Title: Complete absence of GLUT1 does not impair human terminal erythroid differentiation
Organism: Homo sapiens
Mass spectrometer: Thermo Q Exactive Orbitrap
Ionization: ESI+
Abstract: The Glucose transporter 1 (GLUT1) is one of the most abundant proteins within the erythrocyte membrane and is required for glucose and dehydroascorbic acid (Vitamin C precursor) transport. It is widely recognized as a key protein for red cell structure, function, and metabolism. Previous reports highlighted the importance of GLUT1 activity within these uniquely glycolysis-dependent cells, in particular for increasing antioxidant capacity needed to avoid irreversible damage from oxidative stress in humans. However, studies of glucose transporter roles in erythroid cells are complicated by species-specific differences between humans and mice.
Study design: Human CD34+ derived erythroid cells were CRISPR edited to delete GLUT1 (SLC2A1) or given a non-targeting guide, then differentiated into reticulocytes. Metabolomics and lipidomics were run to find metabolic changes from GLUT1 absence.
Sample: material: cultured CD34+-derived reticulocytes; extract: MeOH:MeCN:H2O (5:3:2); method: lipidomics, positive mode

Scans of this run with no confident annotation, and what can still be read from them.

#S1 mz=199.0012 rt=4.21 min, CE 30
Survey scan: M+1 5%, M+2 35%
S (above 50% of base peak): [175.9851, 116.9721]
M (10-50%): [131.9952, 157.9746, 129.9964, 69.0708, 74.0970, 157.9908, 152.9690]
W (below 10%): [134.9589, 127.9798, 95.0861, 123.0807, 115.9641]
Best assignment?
Reads as inorganic or metal-containing ion.

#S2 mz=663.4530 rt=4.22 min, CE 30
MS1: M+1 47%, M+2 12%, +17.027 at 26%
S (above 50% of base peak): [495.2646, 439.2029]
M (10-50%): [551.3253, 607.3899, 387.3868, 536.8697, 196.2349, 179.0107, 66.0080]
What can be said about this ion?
Composition C42H64O4P+; not identified further. A better scan would help confirm this.

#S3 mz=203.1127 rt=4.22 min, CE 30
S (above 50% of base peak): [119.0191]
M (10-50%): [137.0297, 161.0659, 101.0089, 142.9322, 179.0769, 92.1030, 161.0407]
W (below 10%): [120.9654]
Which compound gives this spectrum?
Reads as magnesium adduct ion (MgC8H19O4+). The spectrum may be mixed.

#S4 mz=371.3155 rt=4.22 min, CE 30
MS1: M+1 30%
S (above 50% of base peak): [129.0544 [C6H9O3+], 147.0653 [C6H11O4+]]
M (10-50%): [111.0444 [C6H7O2+], 101.0601 [C5H9O2+], 92.1028, 71.0863 [C5H11+], 285.0079, 91.0574, 57.0704 [C4H9+], 241.2814, 268.2621, 98.0633, 94.0744, 95.0302]
Best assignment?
Likely Di(2-ethylhexyl) adipate, CCCCC(CC)COC(=O)CCCCC(=O)OCC(CC)CCCC (C22H42O4, [M+H]+). Class: Fatty Acyls.
Possible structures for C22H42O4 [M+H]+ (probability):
  Di(2-ethylhexyl) adipate, CCCCC(CC)COC(=O)CCCCC(=O)OCC(CC)CCCC 85%
  other 15%

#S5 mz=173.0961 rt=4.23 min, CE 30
S (above 50% of base peak): [173.0958 [precursor]]
M (10-50%): [85.0654 [C5H9O+], 145.0650 [C10H9O+]]
W (below 10%): [113.0598, 92.1054]
Best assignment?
Ion formula probably C12H13O+. Possibly formed in the source. The spectrum may be mixed.

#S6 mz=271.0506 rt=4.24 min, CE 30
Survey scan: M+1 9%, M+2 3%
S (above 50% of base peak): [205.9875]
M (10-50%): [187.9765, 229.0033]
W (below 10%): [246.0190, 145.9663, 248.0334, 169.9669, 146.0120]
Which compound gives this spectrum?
Reads as inorganic or metal-containing ion.

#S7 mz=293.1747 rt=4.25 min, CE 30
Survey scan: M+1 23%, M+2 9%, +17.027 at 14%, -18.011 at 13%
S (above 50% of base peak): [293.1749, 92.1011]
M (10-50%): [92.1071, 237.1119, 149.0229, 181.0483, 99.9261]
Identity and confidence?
Ion formula probably C17H25O4+. A better scan would help confirm this.

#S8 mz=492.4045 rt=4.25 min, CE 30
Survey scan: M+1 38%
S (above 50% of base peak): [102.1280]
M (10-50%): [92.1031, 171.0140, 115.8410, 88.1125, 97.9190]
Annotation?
Ion formula probably C30H54NO4+. Some main peaks are unassigned, so the spectrum may be mixed.

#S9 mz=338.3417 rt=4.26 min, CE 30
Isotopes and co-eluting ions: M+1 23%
S (above 50% of base peak): [338.3413 [precursor], 256.2630]
M (10-50%): [83.0863 [C6H11+], 97.1019 [C7H13+], 69.0707 [C5H9+], 57.0708 [C4H9+], 92.1054, 149.1324 [C11H17+], 81.0704 [C6H9+], 111.1172 [C8H15+], 321.3130, 97.0653 [C6H9O+], 107.0861 [C8H11+], 143.8833]
Which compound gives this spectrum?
Composition C22H44NO+; not identified further.

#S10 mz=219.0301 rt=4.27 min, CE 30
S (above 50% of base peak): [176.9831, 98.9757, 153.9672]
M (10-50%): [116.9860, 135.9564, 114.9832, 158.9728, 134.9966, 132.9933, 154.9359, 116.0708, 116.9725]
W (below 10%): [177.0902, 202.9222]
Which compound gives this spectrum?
Reads as inorganic or metal-containing ion. The spectrum may be mixed.

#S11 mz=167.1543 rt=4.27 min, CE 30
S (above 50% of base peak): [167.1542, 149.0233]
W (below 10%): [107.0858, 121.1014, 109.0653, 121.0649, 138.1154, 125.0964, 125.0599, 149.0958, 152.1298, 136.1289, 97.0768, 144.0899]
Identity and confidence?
Ion formula probably C10H19N2+. This spectrum alone may not be enough to confirm it. The spectrum may be mixed.

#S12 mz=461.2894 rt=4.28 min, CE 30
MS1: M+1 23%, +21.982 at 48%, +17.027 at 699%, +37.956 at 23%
S (above 50% of base peak): [209.1173 [C12H17O3+], 135.0806 [C9H11O+]]
M (10-50%): [92.1012, 59.0612, 251.1638, 443.0750]
W (below 10%): [242.7851]
Best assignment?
[M+H]+ of C27H40O6; best candidate, uncertain: CC(C)OCC(O)COc1ccc(C(C)(C)c2ccc(OCC(O)COC(C)C)cc2)cc1. Class: Benzene and substituted derivatives.
Possible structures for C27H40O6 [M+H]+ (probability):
  CC(C)OCC(O)COc1ccc(C(C)(C)c2ccc(OCC(O)COC(C)C)cc2)cc1 60%
  other 40%

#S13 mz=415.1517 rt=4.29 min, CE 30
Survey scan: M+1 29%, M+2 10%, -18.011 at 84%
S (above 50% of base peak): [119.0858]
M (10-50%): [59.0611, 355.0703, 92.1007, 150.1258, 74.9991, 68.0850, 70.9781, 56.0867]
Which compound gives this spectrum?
Composition C21H28KO6+; not identified further. Another ion of the same compound would help confirm this. Some main peaks are unassigned, so the spectrum may be mixed.

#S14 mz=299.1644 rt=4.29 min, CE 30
S (above 50% of base peak): [225.1277 [C16H17O+]]
M (10-50%): [135.0802 [C9H11O+], 299.1667 [precursor], 91.0549 [C7H7+], 147.0806 [C10H11O+], 92.1026, 186.2194, 137.0964 [C9H13O+], 95.0865 [C7H11+], 101.8732, 63.9337]
Annotation?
Ion C19H23O3+, likely [M+H]+ of C19H22O3; structure open. The spectrum may be mixed.

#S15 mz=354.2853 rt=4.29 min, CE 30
S (above 50% of base peak): [103.0757 [C5H11O2+]]
M (10-50%): [59.0500 [C3H7O+], 229.2514, 162.1478, 55.9899]
What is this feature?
Ion formula probably C17H40NO6+. Class: Organooxygen compounds. A better scan would help confirm this.
Possible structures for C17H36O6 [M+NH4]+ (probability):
  CCCCCCOCCOCCOCCOCCOCCOC 14%
  other 86%
